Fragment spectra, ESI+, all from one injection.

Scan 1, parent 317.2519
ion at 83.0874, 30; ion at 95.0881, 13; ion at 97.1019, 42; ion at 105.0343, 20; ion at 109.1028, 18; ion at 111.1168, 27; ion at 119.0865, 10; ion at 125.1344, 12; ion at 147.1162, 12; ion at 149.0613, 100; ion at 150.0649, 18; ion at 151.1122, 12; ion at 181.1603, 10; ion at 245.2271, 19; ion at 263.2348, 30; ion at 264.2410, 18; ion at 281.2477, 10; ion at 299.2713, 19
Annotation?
Tentative composition C21H33O2+. This spectrum alone may not be enough to confirm it. Retention 295 s.
Peak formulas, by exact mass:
- m/z 83.0874 C6H11+
- m/z 97.1019 C7H13+
- m/z 105.0343 C7H5O+
- m/z 109.1028 C8H13+
- m/z 111.1168 C8H15+
- m/z 119.0865 C9H11+
- m/z 125.1344 C9H17+
- m/z 147.1162 C11H15+
- m/z 149.0613 C9H9O2+
- m/z 151.1122 C10H15O+
- m/z 181.1603 C12H21O+
- m/z 245.2271 C18H29+ (loss of C3H4O2)

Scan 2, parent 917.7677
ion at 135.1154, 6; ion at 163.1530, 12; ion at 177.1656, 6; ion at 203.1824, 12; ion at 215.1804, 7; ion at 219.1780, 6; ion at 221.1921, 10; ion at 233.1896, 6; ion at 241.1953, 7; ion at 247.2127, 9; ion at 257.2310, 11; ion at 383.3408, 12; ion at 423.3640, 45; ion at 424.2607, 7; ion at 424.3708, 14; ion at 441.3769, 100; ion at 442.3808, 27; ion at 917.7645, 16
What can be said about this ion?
Tentative composition C60H101O6+. Retention 389 s.
Peak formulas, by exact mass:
- m/z 177.1656 C13H21+
- m/z 203.1824 C15H23+
- m/z 215.1804 C16H23+
- m/z 219.1780 C15H23O+
- m/z 221.1921 C15H25O+
- m/z 233.1896 C16H25O+
- m/z 241.1953 C18H25+
- m/z 423.3640 C30H47O+
- m/z 441.3769 C30H49O2+
- m/z 917.7645 C60H101O6+ (precursor)

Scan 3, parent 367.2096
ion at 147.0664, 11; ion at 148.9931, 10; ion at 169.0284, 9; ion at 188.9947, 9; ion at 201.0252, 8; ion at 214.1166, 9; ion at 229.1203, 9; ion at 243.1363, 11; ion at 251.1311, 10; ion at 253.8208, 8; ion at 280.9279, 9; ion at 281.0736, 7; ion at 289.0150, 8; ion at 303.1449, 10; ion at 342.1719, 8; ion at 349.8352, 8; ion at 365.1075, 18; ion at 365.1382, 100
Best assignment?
Tentative composition C20H31O6+. This ion alone may not settle the call. Much of the strong signal is not assigned to this ion. Retention 225 s.

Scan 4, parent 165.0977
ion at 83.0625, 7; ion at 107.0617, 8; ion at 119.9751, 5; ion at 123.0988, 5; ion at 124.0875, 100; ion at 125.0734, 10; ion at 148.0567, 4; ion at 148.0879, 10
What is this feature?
Formula: undetermined. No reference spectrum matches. Retention 538 s.

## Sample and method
Organism or sample type: Homo sapiens
Mass spectrometer: impact
Sample metadata: method: C18 reverse phase, ESI positive, Maxis Impact HD; extract: ethanol-water (9:1); clinical group: healthy; time: day 12; material: feces
Title: Malawi Legume Study
MassIVE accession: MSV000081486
